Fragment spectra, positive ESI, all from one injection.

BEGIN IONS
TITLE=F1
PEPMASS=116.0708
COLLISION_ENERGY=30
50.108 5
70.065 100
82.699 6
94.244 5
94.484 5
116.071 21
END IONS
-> Ion C5H10NO2+, likely [M+H]+ of C5H9NO2; structure open. Likely class: Carboxylic acids and derivatives. This scan alone may not settle the call. Observed at 765 s.
Chance of each structure for C5H9NO2 [M+H]+: Proline, O=C(O)C1CCCN1 (0.32); other (0.68)
Peak formulas, by exact mass: 70.065: C4H8N+ (CH2O2 lost); 116.071: C5H10NO2+ (precursor)

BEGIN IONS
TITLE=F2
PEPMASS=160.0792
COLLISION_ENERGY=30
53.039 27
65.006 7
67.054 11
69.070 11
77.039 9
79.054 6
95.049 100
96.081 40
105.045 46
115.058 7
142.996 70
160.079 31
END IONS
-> Tentatively 6-methylsulfinylhexanenitrile, C[S+]([O-])CCCCCC#N (C7H13NOS, [M+H]+). Observed at 773 s.
Chance of each structure for C7H13NOS [M+H]+: 6-methylsulfinylhexanenitrile, C[S+]([O-])CCCCCC#N (0.52); 6-(methylthio)hexanenitrile oxide, CSCCCCCC#[N+][O-] (0.07); other (0.41)
Peak formulas, by exact mass: 53.039: C4H5+; 65.006: CH5OS+ (C6H9N lost); 67.054: C5H7+ (C2H7NOS lost); 69.070: C5H9+ (C2H5NOS lost); 77.039: C6H5+ (CH9NOS lost); 79.054: C6H7+ (CH7NOS lost); 95.049: C6H7O+ (CH7NS lost); 96.081: C6H10N+ (CH4OS lost); 115.058: C6H11S+ (CH3NO lost); 160.079: C7H14NOS+ (precursor)

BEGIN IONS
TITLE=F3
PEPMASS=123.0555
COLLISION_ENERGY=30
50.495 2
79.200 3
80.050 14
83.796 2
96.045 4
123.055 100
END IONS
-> C6H6N2O, seen as [M+H]+; assigned to Nicotinamide, NC(=O)c1cccnc1. Observed at 766 s.
Chance of each structure for C6H6N2O [M+H]+: Nicotinamide, NC(=O)c1cccnc1 (0.93); Isonicotinamide, NC(=O)c1ccncc1 (0.04); other (0.03)
Peak formulas, by exact mass: 80.050: C5H6N+ (HNCO lost); 96.045: C5H6NO+ (HCN lost); 123.055: C6H7N2O+ (precursor)

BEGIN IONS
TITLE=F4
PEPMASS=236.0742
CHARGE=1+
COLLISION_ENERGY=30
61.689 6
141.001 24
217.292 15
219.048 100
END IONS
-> C12H10O2S, seen as [M+NH4]+; assigned to Diphenylsulfone, O=S(=O)(c1ccccc1)c1ccccc1. Likely class: Benzene and substituted derivatives. Observed at 777 s.
Chance of each structure for C12H10O2S [M+NH4]+: Diphenylsulfone, O=S(=O)(c1ccccc1)c1ccccc1 (0.95); other (0.05)
Peak formulas, by exact mass: 141.001: C6H5O2S+ (C6H9N lost); 219.048: C12H11O2S+ (NH3 lost)

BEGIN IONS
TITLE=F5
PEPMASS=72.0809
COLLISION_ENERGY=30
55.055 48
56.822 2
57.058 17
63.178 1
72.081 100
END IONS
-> Ion formula C4H10N+; adduct and structure open. Possibly formed in the source. Observed at 777 s.
Peak formulas, by exact mass: 55.055: C4H7+ (NH3 lost); 72.081: C4H10N+ (precursor)

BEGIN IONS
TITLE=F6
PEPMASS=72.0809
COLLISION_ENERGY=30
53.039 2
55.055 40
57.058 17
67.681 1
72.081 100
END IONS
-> Ion formula C4H10N+; adduct and structure open. Possibly formed in the source. Observed at 769 s.
Peak formulas, by exact mass: 55.055: C4H7+ (NH3 lost); 72.081: C4H10N+ (precursor)

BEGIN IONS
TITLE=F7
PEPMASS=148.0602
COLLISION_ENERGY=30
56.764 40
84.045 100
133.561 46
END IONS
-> Ion C5H10NO4+, likely [M+H]+ of C5H9NO4; structure open. This scan alone may not settle the call. Observed at 765 s.
Chance of each structure for C5H9NO4 [M+H]+: glutamic acid, NC(CCC(=O)O)C(=O)O (0.37); other (0.63)
Peak formulas, by exact mass: 84.045: C4H6NO+ (CH2O2 + H2O lost)

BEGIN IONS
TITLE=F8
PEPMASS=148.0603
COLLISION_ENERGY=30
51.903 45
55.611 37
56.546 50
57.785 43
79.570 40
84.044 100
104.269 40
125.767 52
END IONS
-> Ion formula C5H10NO4+; adduct and structure open. This scan alone may not settle the call. Much of the strong signal is not assigned to this ion. Observed at 776 s.

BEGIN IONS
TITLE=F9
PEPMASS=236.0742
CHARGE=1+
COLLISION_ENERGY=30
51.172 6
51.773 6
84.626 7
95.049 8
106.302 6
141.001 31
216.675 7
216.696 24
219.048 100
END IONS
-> C12H10O2S, seen as [M+NH4]+; assigned to Diphenylsulfone, O=S(=O)(c1ccccc1)c1ccccc1. Likely class: Benzene and substituted derivatives. Observed at 767 s.
Chance of each structure for C12H10O2S [M+NH4]+: Diphenylsulfone, O=S(=O)(c1ccccc1)c1ccccc1 (0.95); other (0.05)
Peak formulas, by exact mass: 95.049: C6H7O+; 141.001: C6H5O2S+ (C6H9N lost); 219.048: C12H11O2S+ (NH3 lost)

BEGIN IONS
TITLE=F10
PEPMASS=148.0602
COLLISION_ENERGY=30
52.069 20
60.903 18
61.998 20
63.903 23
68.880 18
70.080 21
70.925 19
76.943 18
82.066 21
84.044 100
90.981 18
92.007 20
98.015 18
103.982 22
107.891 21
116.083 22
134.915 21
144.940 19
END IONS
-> Tentative composition C5H10NO4+. This scan alone may not settle the call. Much of the strong signal is not assigned to this ion. Observed at 772 s.

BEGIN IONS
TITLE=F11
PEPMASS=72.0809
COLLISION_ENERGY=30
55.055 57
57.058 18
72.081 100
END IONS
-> Ion formula C4H10N+; adduct and structure open. Possibly formed in the source. Observed at 765 s.
Peak formulas, by exact mass: 55.055: C4H7+ (NH3 lost); 72.081: C4H10N+ (precursor)

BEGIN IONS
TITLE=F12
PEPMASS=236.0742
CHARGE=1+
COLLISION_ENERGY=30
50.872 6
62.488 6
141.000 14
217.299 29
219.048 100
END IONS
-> C12H10O2S, seen as [M+NH4]+; assigned to Diphenylsulfone, O=S(=O)(c1ccccc1)c1ccccc1. Likely class: Benzene and substituted derivatives. Observed at 774 s.
Chance of each structure for C12H10O2S [M+NH4]+: Diphenylsulfone, O=S(=O)(c1ccccc1)c1ccccc1 (0.95); other (0.05)
Peak formulas, by exact mass: 141.000: C6H5O2S+ (C6H9N lost); 219.048: C12H11O2S+ (NH3 lost)

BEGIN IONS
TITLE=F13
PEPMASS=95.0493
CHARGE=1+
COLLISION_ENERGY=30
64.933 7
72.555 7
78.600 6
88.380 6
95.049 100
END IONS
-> Tentative composition C6H7O+. This scan alone may not settle the call. Observed at 763 s.

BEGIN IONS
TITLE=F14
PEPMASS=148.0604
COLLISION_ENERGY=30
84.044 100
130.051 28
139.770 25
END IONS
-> Likely glutamic acid, NC(CCC(=O)O)C(=O)O (C5H9NO4, [M+H]+). This scan alone may not settle the call. Observed at 780 s.
Chance of each structure for C5H9NO4 [M+H]+: glutamic acid, NC(CCC(=O)O)C(=O)O (0.87); other (0.13)
Peak formulas, by exact mass: 84.044: C4H6NO+ (CH2O2 + H2O lost); 130.051: C5H8NO3+ (H2O lost)

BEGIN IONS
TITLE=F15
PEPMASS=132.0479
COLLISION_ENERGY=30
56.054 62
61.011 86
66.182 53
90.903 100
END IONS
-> Tentative composition C5H10NOS+. Much of the strong signal is not assigned to this ion. Observed at 762 s.

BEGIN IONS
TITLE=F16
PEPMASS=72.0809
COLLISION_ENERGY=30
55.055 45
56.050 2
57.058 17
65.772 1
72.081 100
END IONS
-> Tentative composition C4H10N+. Possibly formed in the source. Observed at 773 s.
Peak formulas, by exact mass: 55.055: C4H7+ (NH3 lost); 56.050: C3H6N+ (CH4 lost); 72.081: C4H10N+ (precursor)

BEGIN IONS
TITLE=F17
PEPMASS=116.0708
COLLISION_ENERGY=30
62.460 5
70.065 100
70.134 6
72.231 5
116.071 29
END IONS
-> Ion C5H10NO2+, likely [M+H]+ of C5H9NO2; structure open. This scan alone may not settle the call. Observed at 772 s.
Chance of each structure for C5H9NO2 [M+H]+: Proline, O=C(O)C1CCCN1 (0.32); other (0.68)
Peak formulas, by exact mass: 70.065: C4H8N+ (CH2O2 lost); 116.071: C5H10NO2+ (precursor)

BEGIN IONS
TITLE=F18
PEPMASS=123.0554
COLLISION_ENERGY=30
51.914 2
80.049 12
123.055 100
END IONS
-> Tentatively Nicotinamide, NC(=O)c1cccnc1 (C6H6N2O, [M+H]+). This scan alone may not settle the call. Observed at 773 s.
Chance of each structure for C6H6N2O [M+H]+: Nicotinamide, NC(=O)c1cccnc1 (0.56); Isonicotinamide, NC(=O)c1ccncc1 (0.17); other (0.27)
Peak formulas, by exact mass: 80.049: C5H6N+ (HNCO lost); 123.055: C6H7N2O+ (precursor)

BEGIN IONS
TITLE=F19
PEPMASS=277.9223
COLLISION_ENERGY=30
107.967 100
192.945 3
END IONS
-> Likely salt cluster ion: N3O9Na4+. This scan alone may not settle the call. Observed at 779 s.

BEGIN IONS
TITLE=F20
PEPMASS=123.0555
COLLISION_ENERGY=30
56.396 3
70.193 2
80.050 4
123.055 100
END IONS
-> Ion formula C6H7N2O+; adduct and structure open. This scan alone may not settle the call. Observed at 770 s.

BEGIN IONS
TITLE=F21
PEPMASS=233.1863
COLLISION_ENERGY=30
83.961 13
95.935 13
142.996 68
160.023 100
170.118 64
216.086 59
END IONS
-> Tentative composition C11H25N2O3+. Much of the strong signal is not assigned to this ion. Observed at 761 s.

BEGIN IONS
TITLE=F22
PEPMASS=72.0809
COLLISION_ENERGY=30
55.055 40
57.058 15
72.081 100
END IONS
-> Ion formula C4H10N+; adduct and structure open. Possibly formed in the source. Observed at 760 s.
Peak formulas, by exact mass: 55.055: C4H7+ (NH3 lost); 72.081: C4H10N+ (precursor)

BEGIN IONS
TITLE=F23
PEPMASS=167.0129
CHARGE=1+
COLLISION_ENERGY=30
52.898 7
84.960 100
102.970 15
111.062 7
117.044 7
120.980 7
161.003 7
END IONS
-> Reads as inorganic or metal-containing ion. Observed at 768 s.

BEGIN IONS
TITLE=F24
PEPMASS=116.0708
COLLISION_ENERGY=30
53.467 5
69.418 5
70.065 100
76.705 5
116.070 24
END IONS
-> Ion C5H10NO2+, likely [M+H]+ of C5H9NO2; structure open. Likely class: Carboxylic acids and derivatives. This scan alone may not settle the call. Observed at 779 s.
Chance of each structure for C5H9NO2 [M+H]+: Proline, O=C(O)C1CCCN1 (0.32); other (0.68)
Peak formulas, by exact mass: 70.065: C4H8N+ (CH2O2 lost); 116.070: C5H10NO2+ (precursor)

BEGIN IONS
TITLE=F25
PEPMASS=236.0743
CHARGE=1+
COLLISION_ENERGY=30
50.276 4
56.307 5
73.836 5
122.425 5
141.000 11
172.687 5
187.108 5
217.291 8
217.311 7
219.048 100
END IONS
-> Ion formula C12H14NO2S+; adduct and structure open. Observed at 781 s.
Peak formulas, by exact mass: 141.000: C6H5O2S+ (C6H9N lost); 219.048: C12H11O2S+ (NH3 lost)

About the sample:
Species: Arabidopsis thaliana
Mass spectrometer: Thermo Q Exactive HF hybrid Orbitrap
Method: HILIC amide, positive mode
Material: plant tissue
Title: Arabidopsis Nit1 knockout metabolomics
